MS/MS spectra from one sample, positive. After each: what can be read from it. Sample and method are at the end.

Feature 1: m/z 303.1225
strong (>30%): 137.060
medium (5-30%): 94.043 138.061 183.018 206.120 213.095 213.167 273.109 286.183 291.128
Tentative composition C17H19O5+. (p = 0.54). Retention 3.5 min.
Chance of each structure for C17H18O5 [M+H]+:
  COc1ccc(CCC(=O)c2c(O)cc(C)cc2O)cc1O 0.10
  none of these 0.90
Peaks:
  137.060 C8H9O2+
  273.109 C16H17O4+

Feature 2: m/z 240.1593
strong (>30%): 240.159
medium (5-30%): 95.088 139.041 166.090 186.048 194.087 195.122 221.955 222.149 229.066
Tentative composition C13H22NO3+. Much of the strong signal is not assigned to this ion. Retention 3.5 min.

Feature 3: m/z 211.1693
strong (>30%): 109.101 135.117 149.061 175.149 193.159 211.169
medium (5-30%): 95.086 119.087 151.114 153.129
Ion C13H23O2+, likely [M+H]+ of C13H22O2; structure open. (p = 0.80). Retention 3.6 min.
Peaks:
  95.086 C7H11+
  109.101 C8H13+
  135.117 C10H15+
  153.129 C10H17O+
  175.149 C13H19+
  193.159 C13H21O+
  211.169 C13H23O2+ precursor

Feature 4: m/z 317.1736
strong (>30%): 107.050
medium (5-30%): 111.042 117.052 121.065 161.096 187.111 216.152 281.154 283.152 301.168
Tentative composition C19H25O4+. (p = 0.57). Retention 3.5 min.
Peaks:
  107.050 C7H7O+
  111.042 C6H7O2+
  121.065 C8H9O+
  161.096 C11H13O+
  187.111 C13H15O+
  281.154 C19H21O2+

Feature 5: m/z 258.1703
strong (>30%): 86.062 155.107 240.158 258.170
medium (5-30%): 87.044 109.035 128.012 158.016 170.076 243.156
Tentative composition C13H24NO4+. Retention 3.5 min.

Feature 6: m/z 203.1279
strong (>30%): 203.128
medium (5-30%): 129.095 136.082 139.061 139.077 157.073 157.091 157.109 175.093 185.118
Tentative composition C10H19O4+. Retention 3.9 min.

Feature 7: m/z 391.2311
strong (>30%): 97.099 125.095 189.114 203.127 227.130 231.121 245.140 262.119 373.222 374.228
Tentative composition C19H35O8+. Retention 3.9 min.
Peaks:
  125.095 C8H13O+
  189.114 C9H17O4+
  203.127 C10H19O4+
  227.130 C12H19O4+
  231.121 C11H19O5+
  245.140 C12H21O5+
  373.222 C19H33O7+

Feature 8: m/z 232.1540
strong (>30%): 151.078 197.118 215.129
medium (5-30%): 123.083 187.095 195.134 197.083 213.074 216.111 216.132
Tentative composition C11H22NO4+. Retention 3.5 min.

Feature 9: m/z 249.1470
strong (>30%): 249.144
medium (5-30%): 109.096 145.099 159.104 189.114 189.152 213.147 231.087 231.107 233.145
Tentative composition C13H22NaO3+. Another ion of the same compound would help confirm this. Retention 3.6 min.

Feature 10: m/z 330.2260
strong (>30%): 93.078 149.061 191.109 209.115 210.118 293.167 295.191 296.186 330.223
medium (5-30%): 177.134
Tentative composition C17H32NO5+. This scan alone may not settle the call. Much of the strong signal is not assigned to this ion. Retention 3.8 min.

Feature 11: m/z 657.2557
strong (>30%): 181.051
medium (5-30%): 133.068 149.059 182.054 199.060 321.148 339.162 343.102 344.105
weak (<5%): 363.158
Tentative composition C34H41O13+. This scan alone may not settle the call. (p = 0.75). Retention 3.7 min.
Peaks:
  149.059 C9H9O2+
  181.051 C9H9O4+
  199.060 C9H11O5+
  321.148 C21H21O3+
  343.102 C15H19O9+
  363.158 C23H23O4+

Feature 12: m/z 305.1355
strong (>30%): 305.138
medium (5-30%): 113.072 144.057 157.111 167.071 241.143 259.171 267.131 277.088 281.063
Tentative composition C15H22NaO5+. Another ion of the same compound would help confirm this. Retention 3.4 min.

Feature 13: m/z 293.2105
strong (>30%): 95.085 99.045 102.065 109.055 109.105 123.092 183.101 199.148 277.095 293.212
Tentative composition C18H29O3+. Much of the strong signal is not assigned to this ion. Retention 3.4 min.

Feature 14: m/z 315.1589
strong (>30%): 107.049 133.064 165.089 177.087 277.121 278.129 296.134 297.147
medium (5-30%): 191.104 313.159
Ion C19H23O4+, likely [M+H]+ of C19H22O4; structure open. Retention 3.7 min.

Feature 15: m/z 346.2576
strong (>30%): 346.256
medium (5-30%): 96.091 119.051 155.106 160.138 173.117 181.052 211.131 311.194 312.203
Tentative composition C18H36NO5+. The call may need more than this one scan. Much of the strong signal is not assigned to this ion. Retention 3.5 min.

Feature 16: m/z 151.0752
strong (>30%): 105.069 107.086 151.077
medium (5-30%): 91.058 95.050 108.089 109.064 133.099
Ion C9H11O2+, likely [M+H]+ of C9H10O2; structure open. (p = 0.89). Retention 3.9 min.
Chance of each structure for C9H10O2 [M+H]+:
  3,4-Dimethylbenzoic acid, Cc1ccc(C(=O)O)cc1C 0.09
  3,5-dimethylbenzoic acid, Cc1cc(C)cc(C(=O)O)c1 0.07
  2,4-dimethylbenzoic acid, Cc1ccc(C(=O)O)c(C)c1 0.03
  none of these 0.81
Peaks:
  95.050 C6H7O+
  105.069 C8H9+
  107.086 C8H11+
  109.064 C7H9O+
  151.077 C9H11O2+ precursor

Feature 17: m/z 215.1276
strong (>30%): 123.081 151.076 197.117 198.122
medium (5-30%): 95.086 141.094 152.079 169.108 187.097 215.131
Tentative composition C11H19O4+. (p = 0.81). Retention 3.5 min.
Peaks:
  95.086 C7H11+
  123.081 C8H11O+
  151.076 C9H11O2+
  187.097 C9H15O4+
  197.117 C11H17O3+

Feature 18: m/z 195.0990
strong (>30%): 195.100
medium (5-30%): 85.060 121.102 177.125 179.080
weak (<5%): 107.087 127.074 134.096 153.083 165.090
Tentative composition C9H16NaO3+. This scan alone may not settle the call. Retention 3.7 min.

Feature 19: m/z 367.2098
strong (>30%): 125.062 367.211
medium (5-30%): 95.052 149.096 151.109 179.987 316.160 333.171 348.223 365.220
Tentative composition C18H32NaO6+. The call may need more than this one scan. Retention 3.9 min.

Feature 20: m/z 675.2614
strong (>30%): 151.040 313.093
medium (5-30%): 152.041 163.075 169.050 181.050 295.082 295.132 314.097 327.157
[M+H]+ of C34H42O14; a weak lead is COc1cc(CC(CO)C(CO)Cc2ccc(OC3OC(COC(=O)c4ccc(O)c(OC)c4)C(O)C(O)C3O)c(OC)c2)ccc1O or something close to it. (p = 0.57). Retention 3.5 min.
Chance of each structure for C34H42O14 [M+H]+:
  COc1cc(CC(CO)C(CO)Cc2ccc(OC3OC(COC(=O)c4ccc(O)c(OC)c4)C(O)C(O)C3O)c(OC)c2)ccc1O 0.57
  none of these 0.43
Peaks:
  151.040 C8H7O3+
  163.075 C10H11O2+
  169.050 C8H9O4+
  181.050 C9H9O4+
  295.082 C14H15O7+
  295.132 C19H19O3+
  313.093 C14H17O8+
  327.157 C20H23O4+

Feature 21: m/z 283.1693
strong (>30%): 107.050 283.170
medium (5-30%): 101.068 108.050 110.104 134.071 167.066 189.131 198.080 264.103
Tentative composition C19H23O2+. This scan alone may not settle the call. Much of the strong signal is not assigned to this ion. Retention 3.6 min.

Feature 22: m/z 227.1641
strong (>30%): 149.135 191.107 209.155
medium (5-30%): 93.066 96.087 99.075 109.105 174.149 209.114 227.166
Tentative composition C13H23O3+. Much of the strong signal is not assigned to this ion. Retention 3.4 min.

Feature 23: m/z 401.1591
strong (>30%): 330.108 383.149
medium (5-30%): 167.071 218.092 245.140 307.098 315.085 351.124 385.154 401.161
Tentative composition C22H25O7+. (p = 0.81). Retention 3.6 min.
Peaks:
  167.071 C9H11O3+
  307.098 C19H15O4+
  315.085 C17H15O6+
  351.124 C21H19O5+
  383.149 C22H23O6+
  401.161 C22H25O7+ precursor

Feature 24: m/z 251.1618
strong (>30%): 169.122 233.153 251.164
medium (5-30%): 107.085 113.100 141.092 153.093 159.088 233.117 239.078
The ion is C15H23O3+. This scan alone may not settle the call. Retention 4.0 min.

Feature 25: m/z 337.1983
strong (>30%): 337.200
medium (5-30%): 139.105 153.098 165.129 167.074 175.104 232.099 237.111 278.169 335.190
Tentative composition C15H25N6O3+. This scan alone may not settle the call. Retention 3.9 min.

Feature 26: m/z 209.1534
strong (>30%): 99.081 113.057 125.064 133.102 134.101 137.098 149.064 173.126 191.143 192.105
The ion is C13H21O2+. Much of the strong signal is not assigned to this ion. Retention 3.6 min.

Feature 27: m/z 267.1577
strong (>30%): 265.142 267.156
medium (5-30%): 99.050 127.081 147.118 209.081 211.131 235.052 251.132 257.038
The ion is C15H23O4+. This scan alone may not settle the call. Much of the strong signal is not assigned to this ion. Retention 3.8 min.

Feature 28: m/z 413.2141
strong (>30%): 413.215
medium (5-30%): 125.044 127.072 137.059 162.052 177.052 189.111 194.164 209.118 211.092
Tentative composition C19H34NaO8+. Retention 3.9 min.
Peaks:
  125.044 C3H9O5+
  127.072 C5H12NaO2+
  137.059 C8H9O2+
  177.052 C8H10NaO3+
  189.111 C9H17O4+
  209.118 C12H17O3+
  211.092 C9H16NaO4+
  413.215 C19H34NaO8+ precursor

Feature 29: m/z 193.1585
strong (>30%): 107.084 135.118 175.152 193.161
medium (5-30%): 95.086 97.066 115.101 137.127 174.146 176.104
Ion C13H21O+, likely [M+H]+ of C13H20O; structure open. Retention 3.9 min.

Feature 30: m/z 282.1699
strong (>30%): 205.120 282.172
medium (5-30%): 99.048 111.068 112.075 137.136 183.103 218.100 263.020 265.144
Tentative composition C15H24NO4+. Much of the strong signal is not assigned to this ion. Retention 3.4 min.

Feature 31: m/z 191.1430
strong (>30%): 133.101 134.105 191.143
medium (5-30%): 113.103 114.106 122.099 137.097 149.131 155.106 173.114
Ion C13H19O+, likely [M+H]+ of C13H18O; structure open. Retention 3.6 min.

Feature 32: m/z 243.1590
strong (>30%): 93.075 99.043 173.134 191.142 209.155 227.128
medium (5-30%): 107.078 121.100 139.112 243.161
Tentative composition C13H23O4+. This scan alone may not settle the call. Retention 3.7 min.

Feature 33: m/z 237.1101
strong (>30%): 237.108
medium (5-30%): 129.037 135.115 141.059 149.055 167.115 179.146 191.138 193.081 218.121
The ion is C11H18NaO4+. Another ion of the same compound would help confirm this. Retention 3.8 min.

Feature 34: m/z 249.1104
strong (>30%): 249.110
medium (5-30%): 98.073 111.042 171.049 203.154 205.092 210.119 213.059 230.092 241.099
The ion is C12H18NaO4+. Another ion of the same compound would help confirm this. Retention 3.7 min.

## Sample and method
Acquired on: maXis
Run type: blank
Method: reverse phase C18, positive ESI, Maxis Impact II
Title: Lululemon clothes study
Keywords: clothes, beauty
MassIVE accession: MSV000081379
